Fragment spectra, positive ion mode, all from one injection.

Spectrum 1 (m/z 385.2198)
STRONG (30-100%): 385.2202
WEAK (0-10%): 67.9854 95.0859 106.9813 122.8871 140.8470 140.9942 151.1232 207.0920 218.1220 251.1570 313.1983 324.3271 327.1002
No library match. No formula scored well. Low-mass fragments fit 151.1232 C9H15N2+, 95.0859 C7H11+. tR 1353 s.

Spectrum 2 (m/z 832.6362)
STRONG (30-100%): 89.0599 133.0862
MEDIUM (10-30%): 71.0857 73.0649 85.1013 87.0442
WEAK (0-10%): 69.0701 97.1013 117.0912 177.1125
Tentatively CCCCCCCCCCCCCCCCOCCOCCOCCOCCOCCOCCOCCOCCOCCOCCOCCOCCOCCO or a related isomer (C42H86O14, [M+NH4]+). tR 1354 s.
Annotated peaks: 69.0701: C5H9+ | 71.0857: C5H11+ | 73.0649: C4H9O+ | 85.1013: C6H13+ | 87.0442: C4H7O2+ | 89.0599: C4H9O2+ | 97.1013: C7H13+ | 117.0912: C6H13O2+ | 133.0862: C6H13O3+ | 177.1125: C8H17O4+
Chance of each structure for C42H86O14 [M+NH4]+: CCCCCCCCCCCCCCCCOCCOCCOCCOCCOCCOCCOCCOCCOCCOCCOCCOCCOCCO: 35% | something else: 65%

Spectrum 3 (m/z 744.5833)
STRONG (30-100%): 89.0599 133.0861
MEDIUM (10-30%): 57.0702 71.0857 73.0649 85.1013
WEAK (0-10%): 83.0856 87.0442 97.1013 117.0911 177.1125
Tentatively CCCCCCCCCCCCCCCCOCCOCCOCCOCCOCCOCCOCCOCCOCCOCCOCCO or a related isomer (C38H78O12, [M+NH4]+). Class: Organooxygen compounds. tR 1357 s.
Annotated peaks: 57.0702: C4H9+ | 71.0857: C5H11+ | 73.0649: C4H9O+ | 83.0856: C6H11+ | 85.1013: C6H13+ | 87.0442: C4H7O2+ | 89.0599: C4H9O2+ | 97.1013: C7H13+ | 117.0911: C6H13O2+ | 133.0861: C6H13O3+ | 177.1125: C8H17O4+
Chance of each structure for C38H78O12 [M+NH4]+: CCCCCCCCCCCCCCCCOCCOCCOCCOCCOCCOCCOCCOCCOCCOCCOCCO: 26% | something else: 74%

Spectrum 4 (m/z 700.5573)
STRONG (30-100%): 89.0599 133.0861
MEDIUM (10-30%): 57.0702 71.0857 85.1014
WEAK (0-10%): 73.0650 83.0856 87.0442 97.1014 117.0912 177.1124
Tentatively CCCCCCCCCCCCCCCCOCCOCCOCCOCCOCCOCCOCCOCCOCCOCCO or a related isomer (C36H74O11, [M+NH4]+). tR 1359 s.
Annotated peaks: 57.0702: C4H9+ | 71.0857: C5H11+ | 73.0650: C4H9O+ | 83.0856: C6H11+ | 85.1014: C6H13+ | 87.0442: C4H7O2+ | 89.0599: C4H9O2+ | 97.1014: C7H13+ | 117.0912: C6H13O2+ | 133.0861: C6H13O3+ | 177.1124: C8H17O4+
Chance of each structure for C36H74O11 [M+NH4]+: CCCCCCCCCCCCCCCCOCCOCCOCCOCCOCCOCCOCCOCCOCCOCCO: 51% | something else: 49%

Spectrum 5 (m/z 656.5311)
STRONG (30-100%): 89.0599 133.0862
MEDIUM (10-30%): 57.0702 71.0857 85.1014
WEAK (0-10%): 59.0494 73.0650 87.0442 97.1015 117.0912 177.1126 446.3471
[M+NH4]+ of C34H70O10; probably CCCCCCCCCCCCCCCCOCCOCCOCCOCCOCCOCCOCCOCCOCCO or a near isomer. tR 1363 s.
Annotated peaks: 57.0702: C4H9+ | 59.0494: C3H7O+ | 71.0857: C5H11+ | 73.0650: C4H9O+ | 85.1014: C6H13+ | 87.0442: C4H7O2+ | 97.1015: C7H13+ | 117.0912: C6H13O2+
Chance of each structure for C34H70O10 [M+NH4]+: CCCCCCCCCCCCCCCCOCCOCCOCCOCCOCCOCCOCCOCCOCCO: 71% | something else: 29%

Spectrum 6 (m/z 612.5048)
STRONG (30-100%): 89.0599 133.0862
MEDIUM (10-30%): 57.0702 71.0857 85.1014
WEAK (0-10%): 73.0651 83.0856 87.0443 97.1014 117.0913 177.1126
Tentatively CCCCCCCCCCCCOCCOCCOCCOCCOCCOCCOCCOCCOCCCC or a related isomer (C32H66O9, [M+NH4]+). tR 1365 s.
Annotated peaks: 57.0702: C4H9+ | 71.0857: C5H11+ | 73.0651: C4H9O+ | 83.0856: C6H11+ | 85.1014: C6H13+ | 87.0443: C4H7O2+ | 97.1014: C7H13+ | 117.0913: C6H13O2+
Chance of each structure for C32H66O9 [M+NH4]+: CCCCCCCCCCCCOCCOCCOCCOCCOCCOCCOCCOCCOCCCC: 38% | CCCCCCCCCCCCCCCCOCCOCCOCCOCCOCCOCCOCCOCCO: 4% | something else: 58%

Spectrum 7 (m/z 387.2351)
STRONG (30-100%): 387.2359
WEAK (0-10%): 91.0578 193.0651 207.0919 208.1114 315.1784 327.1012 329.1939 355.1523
Tentative composition C18H36NaO7+. tR 1367 s.

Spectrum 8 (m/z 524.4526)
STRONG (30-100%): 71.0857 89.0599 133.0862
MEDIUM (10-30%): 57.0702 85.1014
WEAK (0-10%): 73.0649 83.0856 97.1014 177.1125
Tentatively CCCCCCCCCCCCCCCCOCCOCCOCCOCCOCCOCCO or a related isomer (C28H58O7, [M+NH4]+). tR 1368 s.
Annotated peaks: 57.0702: C4H9+ | 71.0857: C5H11+ | 73.0649: C4H9O+ | 83.0856: C6H11+ | 85.1014: C6H13+ | 97.1014: C7H13+
Chance of each structure for C28H58O7 [M+NH4]+: CCCCCCCCCCCCCCCCOCCOCCOCCOCCOCCOCCO: 67% | something else: 33%

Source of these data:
Mass spectrometer: Q Exactive HF
Study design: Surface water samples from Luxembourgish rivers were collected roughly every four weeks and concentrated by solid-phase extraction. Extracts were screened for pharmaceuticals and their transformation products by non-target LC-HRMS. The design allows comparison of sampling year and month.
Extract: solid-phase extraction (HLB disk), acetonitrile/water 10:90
Material: river surface water
Setting: river, Luxembourg monitoring
Method: LC-HRMS Q Exactive HF, positive mode
Data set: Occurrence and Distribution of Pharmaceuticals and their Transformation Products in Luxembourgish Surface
